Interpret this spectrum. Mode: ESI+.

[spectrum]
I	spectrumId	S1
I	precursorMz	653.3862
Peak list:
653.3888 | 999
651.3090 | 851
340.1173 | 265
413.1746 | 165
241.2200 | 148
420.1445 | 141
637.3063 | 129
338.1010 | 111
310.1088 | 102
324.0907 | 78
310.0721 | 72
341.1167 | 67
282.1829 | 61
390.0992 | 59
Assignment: The ion is C33H58NaO11+. A better scan would help confirm this. It comes off at 600 s.

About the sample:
Organism or sample type: Citrus sinensis
Mass spectrometer: maXis 4G
Preparation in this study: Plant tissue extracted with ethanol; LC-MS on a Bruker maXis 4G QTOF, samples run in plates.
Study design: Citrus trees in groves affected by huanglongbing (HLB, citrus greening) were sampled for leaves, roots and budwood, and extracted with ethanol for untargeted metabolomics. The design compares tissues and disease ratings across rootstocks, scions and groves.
Genotype: rootstock: Swingle
Hlb disease rating: 4
Health: Sick
Strain: Valencia
Material: Roots
Dataset: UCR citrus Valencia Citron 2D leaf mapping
